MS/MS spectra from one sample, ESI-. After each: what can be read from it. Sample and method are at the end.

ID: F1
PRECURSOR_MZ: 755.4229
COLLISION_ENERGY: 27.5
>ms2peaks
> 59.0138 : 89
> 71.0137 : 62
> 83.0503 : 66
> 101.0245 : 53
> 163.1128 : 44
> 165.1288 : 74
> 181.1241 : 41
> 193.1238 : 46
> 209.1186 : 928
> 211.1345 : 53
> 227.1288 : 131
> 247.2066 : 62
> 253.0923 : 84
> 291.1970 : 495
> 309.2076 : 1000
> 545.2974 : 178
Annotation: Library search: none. Candidate ion formulas, none certain: C39H63O14- 0.82. Assuming C39H63O14-: peaks explained: 545.2974 C27H45O11-, 309.2076 C18H29O4-, 291.1970 C18H27O3-, 247.2066 C17H27O-, 227.1288 C12H19O4-, 211.1345 C12H19O3-, 209.1186 C12H17O3-, 193.1238 C12H17O2-, 181.1241 C11H17O2-, 165.1288 C11H17O-, 163.1128 C11H15O-, 101.0245 C4H5O3-, 83.0503 C5H7O-, 71.0137 C3H3O2-, 59.0138 C2H3O2-.

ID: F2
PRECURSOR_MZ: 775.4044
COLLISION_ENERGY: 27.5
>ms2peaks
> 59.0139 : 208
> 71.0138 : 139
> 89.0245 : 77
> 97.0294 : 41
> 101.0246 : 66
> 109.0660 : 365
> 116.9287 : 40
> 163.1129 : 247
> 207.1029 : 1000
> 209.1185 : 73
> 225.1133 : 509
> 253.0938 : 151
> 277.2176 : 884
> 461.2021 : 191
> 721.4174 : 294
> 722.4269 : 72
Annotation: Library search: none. Formula: undetermined. Low-mass fragments fit 163.1129 C11H15O-, 109.0660 C7H9O-, 101.0246 C4H5O3-, 89.0245 C3H5O3-, 71.0138 C3H3O2-, 59.0139 C2H3O2-.

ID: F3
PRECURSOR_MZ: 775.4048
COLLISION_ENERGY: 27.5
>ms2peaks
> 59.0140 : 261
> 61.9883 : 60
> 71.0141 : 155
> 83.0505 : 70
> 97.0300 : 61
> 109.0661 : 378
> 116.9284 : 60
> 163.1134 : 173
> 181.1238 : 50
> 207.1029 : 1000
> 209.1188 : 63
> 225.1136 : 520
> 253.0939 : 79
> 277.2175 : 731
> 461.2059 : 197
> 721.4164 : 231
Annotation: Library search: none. Formula: undetermined. Low-mass fragments fit 163.1134 C11H15O-, 109.0661 C7H9O-, 97.0300 C5H5O2-, 83.0505 C5H7O-, 71.0141 C3H3O2-, 59.0140 C2H3O2-.

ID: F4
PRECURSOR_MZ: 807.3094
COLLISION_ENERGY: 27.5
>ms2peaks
> 59.0139 : 175 (C2H3O2-)
> 121.0294 : 48 (C7H5O2-)
> 122.0375 : 100 (C7H6O2-•)
> 149.0246 : 373 (C8H5O3-)
> 150.0324 : 927 (C8H6O3-•)
> 164.0482 : 91
> 165.0558 : 1000 (C9H9O3-)
> 180.0429 : 88
> 195.0665 : 339 (C10H11O4-)
> 285.1140 : 41 (C17H17O4-)
> 327.1252 : 56 (C19H19O5-)
> 328.1323 : 115 (C19H20O5-•)
> 329.1044 : 81 (C18H17O6-)
> 341.1037 : 90 (C19H17O6-)
> 343.1556 : 52 (C20H23O5-)
> 344.1270 : 143 (C19H20O6-•)
> 356.1266 : 59
> 359.1506 : 200 (C20H23O6-)
> 371.1500 : 122 (C21H23O6-)
> 507.2032 : 100 (C29H31O8-)
> 537.2140 : 339 (C30H33O9-)
> 585.2353 : 672 (C31H37O11-)
Annotation: Best ion formula, uncertain: C39H51O18-. (p = 0.83).

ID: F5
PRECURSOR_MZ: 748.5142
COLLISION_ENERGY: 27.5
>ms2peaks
> 59.0139 : 260 (C2H3O2-)
> 71.0142 : 137 (C3H3O2-)
> 89.0246 : 136 (C3H5O3-)
> 101.0246 : 48 (C4H5O3-)
> 119.0349 : 52 (C4H7O4-)
> 532.4771 : 155 (C36H65Cl-•)
> 550.4845 : 56 (C34H64NO4- loss of C6H11ClO5)
> 712.5370 : 1000 (C40H74NO9- loss of HCl)
> 748.5182 : 227 (C40H75ClNO9- precursor)
Annotation: A weak lead: HexCer 34:2;O3, C40H75NO9, [M+Cl]-. (p = 0.53).

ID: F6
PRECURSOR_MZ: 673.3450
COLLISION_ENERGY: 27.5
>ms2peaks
> 83.0503 : 52 (C5H7O-)
> 163.1131 : 51 (C11H15O-)
> 209.1186 : 1000 (C12H17O3-)
> 227.1293 : 99 (C12H19O4-)
> 253.0930 : 41 (C9H17O8-)
Annotation: Likely the lipid MGDG 24:4;O4 (C33H54O14, [M-H]-). (p = 0.75).

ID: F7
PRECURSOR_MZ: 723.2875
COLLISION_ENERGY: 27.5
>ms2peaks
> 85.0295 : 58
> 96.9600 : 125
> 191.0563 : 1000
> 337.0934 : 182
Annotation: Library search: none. Candidate ion formulas, none certain: C36H51O11S2- 0.64. If right, neutral C36H52O11S2, [M-H]-. Assuming C36H51O11S2-: peaks explained: 191.0563 C7H11O6-, 96.9600 HO4S-, 85.0295 C4H5O2-.

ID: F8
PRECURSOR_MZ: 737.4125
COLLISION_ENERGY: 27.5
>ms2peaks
> 59.0139 : 87 (C2H3O2-)
> 69.0347 : 42 (C4H5O-)
> 71.0139 : 40 (C3H3O2-)
> 89.0245 : 42 (C3H5O3-)
> 101.0246 : 43 (C4H5O3-)
> 179.1081 : 59 (C11H15O2-)
> 197.1185 : 1000 (C11H17O3-)
> 277.2174 : 283 (C18H29O2-)
> 737.4133 : 719 (C39H61O13- precursor)
Annotation: C39H61O13-; most likely C39H62O13 as [M-H]-. No structure assigned. (p = 0.76).

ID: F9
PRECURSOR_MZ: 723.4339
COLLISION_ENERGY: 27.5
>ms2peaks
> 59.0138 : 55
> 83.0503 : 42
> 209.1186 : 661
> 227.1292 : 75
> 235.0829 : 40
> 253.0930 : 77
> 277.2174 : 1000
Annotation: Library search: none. Candidate ion formulas, none certain: C39H63O12- 0.42; C40H59N4O8- 0.10. Low-mass fragments fit 59.0138 C2H3O2-.

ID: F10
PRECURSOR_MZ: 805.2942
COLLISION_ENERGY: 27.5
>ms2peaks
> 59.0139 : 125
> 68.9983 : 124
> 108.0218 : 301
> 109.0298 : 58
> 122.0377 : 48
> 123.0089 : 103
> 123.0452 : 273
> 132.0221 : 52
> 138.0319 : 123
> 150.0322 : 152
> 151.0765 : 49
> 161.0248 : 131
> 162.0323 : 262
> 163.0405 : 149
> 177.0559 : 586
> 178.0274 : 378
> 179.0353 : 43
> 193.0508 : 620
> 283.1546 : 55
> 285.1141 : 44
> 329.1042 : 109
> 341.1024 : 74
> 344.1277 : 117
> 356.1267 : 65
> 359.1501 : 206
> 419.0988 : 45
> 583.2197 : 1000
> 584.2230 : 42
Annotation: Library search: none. Formula: undetermined. Low-mass fragments fit 123.0452 C7H7O2-, 109.0298 C6H5O2-, 59.0139 C2H3O2-.

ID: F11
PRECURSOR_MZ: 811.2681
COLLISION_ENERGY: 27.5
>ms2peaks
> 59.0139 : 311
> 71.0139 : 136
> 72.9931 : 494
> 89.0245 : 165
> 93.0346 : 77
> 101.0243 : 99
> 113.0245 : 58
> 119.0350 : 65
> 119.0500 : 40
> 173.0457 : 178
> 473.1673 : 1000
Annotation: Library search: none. Formula: undetermined. Low-mass fragments fit 119.0350 C4H7O4-, 113.0245 C5H5O3-, 101.0243 C4H5O3-, 93.0346 C6H5O-, 89.0245 C3H5O3-, 72.9931 C2HO3-, 71.0139 C3H3O2-, 59.0139 C2H3O2-. Often a marker: 89.0245 (lactate); isomers are possible.

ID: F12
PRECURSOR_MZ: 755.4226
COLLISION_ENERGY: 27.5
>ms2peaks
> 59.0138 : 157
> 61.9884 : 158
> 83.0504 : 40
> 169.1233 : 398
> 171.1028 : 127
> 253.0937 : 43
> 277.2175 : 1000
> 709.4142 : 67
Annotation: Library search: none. Formula: undetermined. Low-mass fragments fit 171.1028 C9H15O3-, 169.1233 C10H17O2-, 59.0138 C2H3O2-.

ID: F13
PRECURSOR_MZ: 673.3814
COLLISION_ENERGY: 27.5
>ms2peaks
> 85.0296 : 26 (C4H5O2-)
> 135.0452 : 29 (C8H7O2-)
> 136.0530 : 621 (C8H8O2-•)
> 149.0608 : 131 (C9H9O2-)
> 150.0687 : 77 (C9H10O2-•)
> 162.0686 : 29
> 163.0763 : 32 (C10H11O2-)
> 164.0844 : 48
> 165.0921 : 434 (C10H13O2-)
> 345.2291 : 69 (C18H33O6-)
> 464.3144 : 28
> 465.3224 : 156 (C27H45O6-)
> 493.3181 : 42 (C28H45O7- loss of C6H12O6)
> 510.3215 : 48
> 511.3284 : 308 (C28H47O8- loss of C6H10O5)
> 673.3817 : 1000 (C34H57O13- precursor)
Annotation: Best ion formula, uncertain: C34H57O13-. (p = 0.56).

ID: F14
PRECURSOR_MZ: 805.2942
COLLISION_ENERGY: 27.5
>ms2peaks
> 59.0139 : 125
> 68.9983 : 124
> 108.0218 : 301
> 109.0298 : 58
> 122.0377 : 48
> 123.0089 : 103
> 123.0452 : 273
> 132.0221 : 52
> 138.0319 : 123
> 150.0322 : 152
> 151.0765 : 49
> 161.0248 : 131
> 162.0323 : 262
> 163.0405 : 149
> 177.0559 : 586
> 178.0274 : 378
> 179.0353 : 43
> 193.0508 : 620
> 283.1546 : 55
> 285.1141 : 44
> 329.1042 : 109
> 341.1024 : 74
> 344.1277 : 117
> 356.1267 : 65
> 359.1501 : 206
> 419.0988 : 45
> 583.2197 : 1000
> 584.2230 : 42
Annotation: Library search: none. Formula: undetermined. Low-mass fragments fit 123.0452 C7H7O2-, 109.0298 C6H5O2-, 59.0139 C2H3O2-.

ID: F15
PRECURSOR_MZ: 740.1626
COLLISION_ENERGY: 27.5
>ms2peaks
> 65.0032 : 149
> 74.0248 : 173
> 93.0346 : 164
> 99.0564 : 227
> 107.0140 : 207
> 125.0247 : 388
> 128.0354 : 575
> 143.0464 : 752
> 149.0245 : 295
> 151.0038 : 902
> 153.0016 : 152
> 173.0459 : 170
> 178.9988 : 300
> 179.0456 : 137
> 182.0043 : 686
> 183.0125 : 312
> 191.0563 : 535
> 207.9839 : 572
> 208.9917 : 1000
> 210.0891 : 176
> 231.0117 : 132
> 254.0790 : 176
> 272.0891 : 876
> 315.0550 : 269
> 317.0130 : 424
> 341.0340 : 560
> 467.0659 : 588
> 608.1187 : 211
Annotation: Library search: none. Formula: undetermined. Low-mass fragments fit 173.0459 C7H9O5-, 143.0464 C5H7N2O3-, 128.0354 C5H6NO3-, 125.0247 C6H5O3-, 99.0564 C4H7N2O-, 93.0346 C6H5O-, 74.0248 C2H4NO2-. Often a marker: 93.0346 (phenolate), 74.0248 (glycinate); isomers are possible.

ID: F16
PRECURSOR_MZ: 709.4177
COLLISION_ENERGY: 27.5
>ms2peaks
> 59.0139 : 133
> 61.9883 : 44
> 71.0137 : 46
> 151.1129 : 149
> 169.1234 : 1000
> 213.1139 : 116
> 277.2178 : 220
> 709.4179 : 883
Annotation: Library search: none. Candidate ion formulas, none certain: C38H61O12- 0.79; C39H57N4O8- 0.20. Assuming C38H61O12-: fragments: 277.2178 C18H29O2-, 213.1139 C11H17O4-, 169.1234 C10H17O2-, 151.1129 C10H15O-, 71.0137 C3H3O2-, 59.0139 C2H3O2-.

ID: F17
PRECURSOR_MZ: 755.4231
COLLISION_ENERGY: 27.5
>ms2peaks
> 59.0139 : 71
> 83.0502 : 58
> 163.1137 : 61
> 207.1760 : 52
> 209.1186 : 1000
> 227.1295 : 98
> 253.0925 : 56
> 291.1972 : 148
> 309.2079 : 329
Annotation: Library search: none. Candidate ion formulas, none certain: C39H63O14- 0.84. Assuming C39H63O14-: fragment formulas: 309.2079 C18H29O4-, 291.1972 C18H27O3-, 253.0925 C9H17O8-, 227.1295 C12H19O4-, 209.1186 C12H17O3-, 207.1760 C14H23O-, 163.1137 C11H15O-, 83.0502 C5H7O-, 59.0139 C2H3O2-.

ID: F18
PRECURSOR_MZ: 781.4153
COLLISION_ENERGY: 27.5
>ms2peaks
> 61.9884 : 40
> 78.9591 : 524 (O3P-)
> 79.9574 : 30
> 80.9653 : 120
> 83.0503 : 51 (C5H7O-)
> 96.9697 : 155 (H2O4P-)
> 152.9959 : 146 (C3H6O5P-)
> 163.1128 : 60 (C11H15O-)
> 207.1021 : 32 (C12H15O3-)
> 209.1187 : 694 (C12H17O3-)
> 223.0017 : 41 (C6H8O7P-)
> 225.0069 : 34
> 241.0122 : 302 (C6H10O8P-)
> 255.2333 : 470 (C16H31O2-)
> 781.4150 : 1000 (C37H66O15P- precursor)
Annotation: Likely the lipid PI 28:2;O2 (C37H67O15P, [M-H]-). (p = 0.71).

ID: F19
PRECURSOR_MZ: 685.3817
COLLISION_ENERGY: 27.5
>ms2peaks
> 59.0139 : 74 (C2H3O2-)
> 71.0138 : 49 (C3H3O2-)
> 97.0661 : 44 (C6H9O-)
> 149.0614 : 25 (C9H9O2-)
> 150.0687 : 589 (C9H10O2-•)
> 151.0035 : 27
> 163.0765 : 152 (C10H11O2-)
> 164.0842 : 86 (C10H12O2-•)
> 179.1077 : 280 (C11H15O2-)
> 267.1616 : 55 (C15H23O4-)
> 269.1772 : 48 (C15H25O4-)
> 341.2350 : 24 (C19H33O5-)
> 343.2136 : 82 (C18H31O6-)
> 364.2248 : 27
> 477.3243 : 71 (C28H45O6-)
> 504.3087 : 26
> 522.3164 : 76
> 523.3287 : 350 (C29H47O8- loss of C6H10O5)
> 685.3826 : 1000 (C35H57O13- precursor)
Annotation: Best ion formula, uncertain: C35H57O13-. (p = 0.81).

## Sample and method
Organism listed for the study: Illicium henryi
MS platform: Q Exactive
Data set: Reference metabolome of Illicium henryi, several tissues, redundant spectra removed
